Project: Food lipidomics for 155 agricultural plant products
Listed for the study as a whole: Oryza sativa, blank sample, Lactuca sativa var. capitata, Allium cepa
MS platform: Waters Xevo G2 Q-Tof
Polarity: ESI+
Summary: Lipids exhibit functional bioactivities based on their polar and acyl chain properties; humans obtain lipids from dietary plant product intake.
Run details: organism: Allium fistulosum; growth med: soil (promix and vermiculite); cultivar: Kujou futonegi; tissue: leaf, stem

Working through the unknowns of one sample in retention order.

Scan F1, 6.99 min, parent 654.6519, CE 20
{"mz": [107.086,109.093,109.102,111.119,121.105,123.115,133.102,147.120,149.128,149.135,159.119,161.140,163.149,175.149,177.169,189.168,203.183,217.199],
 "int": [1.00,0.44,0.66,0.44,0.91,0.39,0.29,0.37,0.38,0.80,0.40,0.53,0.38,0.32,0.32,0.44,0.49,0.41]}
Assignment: By mass alone: 163.149 C12H19+, 161.140 C6H17N4O+, 149.128 C6H17N2O2+, 133.102 C10H13+, 109.102 C8H13+, 107.086 C8H11+.

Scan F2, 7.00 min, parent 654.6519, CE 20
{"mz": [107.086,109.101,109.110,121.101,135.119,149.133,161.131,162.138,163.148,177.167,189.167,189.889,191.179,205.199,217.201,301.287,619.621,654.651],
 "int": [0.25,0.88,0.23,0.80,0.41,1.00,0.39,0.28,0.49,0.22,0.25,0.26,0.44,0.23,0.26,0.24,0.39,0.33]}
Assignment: Precursor loses H2O + NH3 to 619.621. Formula candidates: C45H84NO+ (49% of fragment height). Under C45H84NO+: assigned ions: 619.621 C45H79+, 301.287 C22H37+, 191.179 C14H23+, 163.148 C12H19+, 149.133 C11H17+, 109.101 C8H13+, 107.086 C8H11+.

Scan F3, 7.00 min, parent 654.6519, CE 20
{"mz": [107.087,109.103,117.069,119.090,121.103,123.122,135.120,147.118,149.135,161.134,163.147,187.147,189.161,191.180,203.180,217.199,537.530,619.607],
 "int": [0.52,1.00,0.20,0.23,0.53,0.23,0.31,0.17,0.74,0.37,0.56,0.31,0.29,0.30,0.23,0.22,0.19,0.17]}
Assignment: By mass alone: 147.118 C11H15+.

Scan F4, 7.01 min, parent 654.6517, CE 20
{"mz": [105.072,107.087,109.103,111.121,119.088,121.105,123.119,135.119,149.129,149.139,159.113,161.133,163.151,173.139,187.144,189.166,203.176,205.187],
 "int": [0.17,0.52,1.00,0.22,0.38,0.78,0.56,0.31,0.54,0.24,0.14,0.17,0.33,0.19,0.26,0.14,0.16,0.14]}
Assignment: By mass alone: 173.139 C7H17N4O+, 161.133 C12H17+, 149.139 C5H17N4O+.

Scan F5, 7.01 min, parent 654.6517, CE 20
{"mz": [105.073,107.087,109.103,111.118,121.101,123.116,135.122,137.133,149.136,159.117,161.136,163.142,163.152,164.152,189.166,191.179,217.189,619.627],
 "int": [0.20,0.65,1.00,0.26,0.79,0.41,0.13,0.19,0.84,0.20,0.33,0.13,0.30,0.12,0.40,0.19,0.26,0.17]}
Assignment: By mass alone: 159.117 C12H15+, 137.133 C10H17+, 107.087 C8H11+.

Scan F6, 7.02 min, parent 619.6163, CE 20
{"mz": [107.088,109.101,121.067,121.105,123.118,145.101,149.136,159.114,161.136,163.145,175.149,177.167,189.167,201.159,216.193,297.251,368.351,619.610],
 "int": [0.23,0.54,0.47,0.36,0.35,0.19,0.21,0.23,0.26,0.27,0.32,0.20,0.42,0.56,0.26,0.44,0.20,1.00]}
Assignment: By mass alone: 145.101 C11H13+, 109.101 C8H13+.

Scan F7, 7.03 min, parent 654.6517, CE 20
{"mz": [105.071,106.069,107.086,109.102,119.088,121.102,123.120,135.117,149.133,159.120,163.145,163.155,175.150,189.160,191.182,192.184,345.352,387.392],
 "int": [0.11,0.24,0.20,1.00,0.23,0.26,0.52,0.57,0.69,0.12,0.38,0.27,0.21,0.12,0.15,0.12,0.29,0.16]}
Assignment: Formula candidates: C45H84NO+ (43% of fragment height). The first would be C45H80O as [M+NH4]+. Under C45H84NO+: peaks explained: 345.352 C25H45+, 149.133 C11H17+, 109.102 C8H13+, 107.086 C8H11+.

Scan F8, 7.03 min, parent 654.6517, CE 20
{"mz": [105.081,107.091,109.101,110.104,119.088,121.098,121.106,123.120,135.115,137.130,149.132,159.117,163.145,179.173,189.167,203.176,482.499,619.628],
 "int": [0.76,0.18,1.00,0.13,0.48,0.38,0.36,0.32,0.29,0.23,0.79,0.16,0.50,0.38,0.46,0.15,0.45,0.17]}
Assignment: By mass alone: 159.117 C12H15+, 149.132 C11H17+, 109.101 C8H13+.

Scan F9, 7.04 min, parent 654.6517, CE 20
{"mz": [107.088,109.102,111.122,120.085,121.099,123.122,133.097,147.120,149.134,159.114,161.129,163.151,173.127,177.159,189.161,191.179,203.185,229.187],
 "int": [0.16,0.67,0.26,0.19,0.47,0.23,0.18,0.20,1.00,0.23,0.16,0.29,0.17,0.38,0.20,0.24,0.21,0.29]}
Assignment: No annotation.

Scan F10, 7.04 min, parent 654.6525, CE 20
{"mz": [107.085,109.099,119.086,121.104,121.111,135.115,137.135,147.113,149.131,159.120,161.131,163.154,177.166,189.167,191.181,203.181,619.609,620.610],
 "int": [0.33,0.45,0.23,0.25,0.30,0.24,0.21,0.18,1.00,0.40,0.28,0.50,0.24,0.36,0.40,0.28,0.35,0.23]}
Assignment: By mass alone: 119.086 C9H11+, 107.085 C8H11+.

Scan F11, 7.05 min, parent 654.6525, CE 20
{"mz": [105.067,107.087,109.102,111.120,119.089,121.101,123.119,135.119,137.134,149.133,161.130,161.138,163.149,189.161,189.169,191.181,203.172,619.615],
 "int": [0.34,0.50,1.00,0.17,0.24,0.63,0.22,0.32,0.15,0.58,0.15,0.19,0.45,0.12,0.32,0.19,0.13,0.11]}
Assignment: Ion formula probably C45H84NO+.
Fragment ions: 109.102: C8H13+; 137.134: C10H17+; 149.133: C11H17+; 163.149: C12H19+; 191.181: C14H23+; 619.615: C45H79+ (H2O + NH3 lost)

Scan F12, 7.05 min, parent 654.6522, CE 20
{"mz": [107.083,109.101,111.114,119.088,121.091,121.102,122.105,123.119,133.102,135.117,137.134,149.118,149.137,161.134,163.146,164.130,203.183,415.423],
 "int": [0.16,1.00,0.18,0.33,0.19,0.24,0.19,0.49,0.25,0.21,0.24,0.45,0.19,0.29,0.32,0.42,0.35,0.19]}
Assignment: By mass alone: 149.118 C7H17O3+, 133.102 C10H13+, 109.101 C8H13+.

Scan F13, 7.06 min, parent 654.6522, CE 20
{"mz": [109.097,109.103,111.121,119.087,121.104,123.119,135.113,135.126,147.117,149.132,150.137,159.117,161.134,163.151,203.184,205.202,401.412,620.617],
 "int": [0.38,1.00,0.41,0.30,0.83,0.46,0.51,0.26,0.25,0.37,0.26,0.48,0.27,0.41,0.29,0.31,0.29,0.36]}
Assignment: By mass alone: 159.117 C12H15+, 147.117 C11H15+.

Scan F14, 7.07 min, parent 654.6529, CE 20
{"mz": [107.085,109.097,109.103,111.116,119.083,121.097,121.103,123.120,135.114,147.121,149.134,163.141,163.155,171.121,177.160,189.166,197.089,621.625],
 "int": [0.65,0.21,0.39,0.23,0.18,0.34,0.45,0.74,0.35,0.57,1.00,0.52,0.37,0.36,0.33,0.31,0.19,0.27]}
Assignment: By mass alone: 163.155 C6H19N4O+, 149.134 C11H17+, 111.116 C8H15+, 107.085 C8H11+.

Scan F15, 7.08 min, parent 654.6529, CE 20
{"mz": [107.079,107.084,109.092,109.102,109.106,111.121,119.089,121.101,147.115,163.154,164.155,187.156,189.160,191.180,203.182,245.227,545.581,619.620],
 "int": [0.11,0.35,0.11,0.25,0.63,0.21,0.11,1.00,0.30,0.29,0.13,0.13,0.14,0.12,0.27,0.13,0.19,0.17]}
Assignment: Precursor loses H2O + NH3 to 619.620. By mass alone: 163.154 C6H19N4O+, 109.102 C8H13+.
